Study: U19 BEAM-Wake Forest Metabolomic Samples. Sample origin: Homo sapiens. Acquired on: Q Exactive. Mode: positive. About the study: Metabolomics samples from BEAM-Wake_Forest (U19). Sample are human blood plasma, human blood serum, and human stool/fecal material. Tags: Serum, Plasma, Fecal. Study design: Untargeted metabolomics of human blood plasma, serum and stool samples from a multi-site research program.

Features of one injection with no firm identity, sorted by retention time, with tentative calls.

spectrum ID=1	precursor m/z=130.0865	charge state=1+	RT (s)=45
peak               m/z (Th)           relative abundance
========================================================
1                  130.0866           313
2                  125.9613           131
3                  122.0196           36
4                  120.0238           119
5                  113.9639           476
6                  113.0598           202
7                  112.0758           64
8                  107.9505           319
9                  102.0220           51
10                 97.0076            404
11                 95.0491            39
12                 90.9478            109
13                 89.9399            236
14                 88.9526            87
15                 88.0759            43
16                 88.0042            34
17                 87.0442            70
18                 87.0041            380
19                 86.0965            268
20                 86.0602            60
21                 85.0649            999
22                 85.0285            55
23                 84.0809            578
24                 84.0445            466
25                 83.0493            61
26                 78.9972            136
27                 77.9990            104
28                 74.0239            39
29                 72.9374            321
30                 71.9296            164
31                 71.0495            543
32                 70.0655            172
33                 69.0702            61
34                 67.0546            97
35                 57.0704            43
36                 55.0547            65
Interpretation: Ion C6H12NO2+, likely [M+H]+ of C6H11NO2; structure open. Estimated probability 0.77.
Assigned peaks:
- 130.0866 precursor
- 113.0598 C6H9O2+ loss of NH3
- 112.0758 C6H10NO+ loss of H2O
- 88.0759 C4H10NO+ loss of C2H2O
- 87.0442 C4H7O2+ loss of C2H5N
- 86.0965 C5H12N+ loss of CO2
- 86.0602 C4H8NO+ loss of C2H4O
- 85.0649 C5H9O+ loss of CH3NO
- 85.0285 C4H5O2+ loss of C2H7N
- 84.0809 C5H10N+ loss of CH2O2
- 84.0445 C4H6NO+ loss of C2H6O
- 83.0493 C5H7O+ loss of CH5NO
- 71.0495 C4H7O+ loss of C2H5NO
- 70.0655 C4H8N+ loss of C2H4O2
- 69.0702 C5H9+ loss of CH3NO2
- 67.0546 C5H7+ loss of CH5NO2
- 57.0704 C4H9+ loss of C2H3NO2
- 55.0547 C4H7+ loss of C2H5NO2

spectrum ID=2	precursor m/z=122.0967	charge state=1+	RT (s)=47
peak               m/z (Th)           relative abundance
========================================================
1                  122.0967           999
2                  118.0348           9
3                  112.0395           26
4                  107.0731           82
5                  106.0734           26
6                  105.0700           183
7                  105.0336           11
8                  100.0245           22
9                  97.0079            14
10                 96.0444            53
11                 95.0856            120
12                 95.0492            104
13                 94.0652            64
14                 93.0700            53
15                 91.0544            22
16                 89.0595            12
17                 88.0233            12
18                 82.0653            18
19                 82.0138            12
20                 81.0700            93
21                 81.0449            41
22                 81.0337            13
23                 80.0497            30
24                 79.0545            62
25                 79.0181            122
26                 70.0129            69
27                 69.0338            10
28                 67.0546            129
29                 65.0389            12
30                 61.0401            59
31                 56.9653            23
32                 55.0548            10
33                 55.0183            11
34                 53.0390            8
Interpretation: Ion formula C8H12N+; adduct and structure open. A better scan would help confirm this. Estimated probability 0.97.
Assigned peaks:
- 122.0967 precursor
- 107.0731 C7H9N+•
- 105.0700 C8H9+ loss of NH3
- 95.0856 C7H11+ loss of HCN
- 94.0652 C6H8N+ loss of C2H4
- 93.0700 C7H9+ loss of CH3N
- 91.0544 C7H7+ loss of CH5N
- 82.0653 C5H8N+ loss of C3H4
- 81.0700 C6H9+ loss of C2H3N
- 80.0497 C5H6N+ loss of C3H6
- 79.0545 C6H7+ loss of C2H5N
- 67.0546 C5H7+ loss of C3H5N
- 65.0389 C5H5+ loss of C3H7N
- 55.0548 C4H7+ loss of C4H5N
- 53.0390 C4H5+ loss of C4H7N

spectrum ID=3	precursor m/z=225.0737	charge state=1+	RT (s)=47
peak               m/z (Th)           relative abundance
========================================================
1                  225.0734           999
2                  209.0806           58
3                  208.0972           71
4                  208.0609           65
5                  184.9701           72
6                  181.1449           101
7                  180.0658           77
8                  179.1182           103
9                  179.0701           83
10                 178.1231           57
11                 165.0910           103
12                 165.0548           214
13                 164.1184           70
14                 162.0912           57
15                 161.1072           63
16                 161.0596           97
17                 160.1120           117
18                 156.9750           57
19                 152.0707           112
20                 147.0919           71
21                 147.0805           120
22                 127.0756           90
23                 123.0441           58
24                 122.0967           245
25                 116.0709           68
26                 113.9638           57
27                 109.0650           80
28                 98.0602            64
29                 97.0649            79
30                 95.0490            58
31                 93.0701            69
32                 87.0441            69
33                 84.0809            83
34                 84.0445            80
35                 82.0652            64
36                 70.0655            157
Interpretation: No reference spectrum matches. No formula scored well. Fragments with one fitting formula: 152.0707 C8H10NO2+, 127.0756 C7H11O2+, 116.0709 C5H10NO2+, 109.0650 C7H9O+, 97.0649 C6H9O+, 95.0490 C6H7O+, 93.0701 C7H9+, 87.0441 C4H7O2+, 84.0445 C4H6NO+, 82.0652 C5H8N+, 70.0655 C4H8N+. Often a marker: 84.0445 (glutamate or glutamine fragment), 70.0655 (proline immonium); isomers are possible.
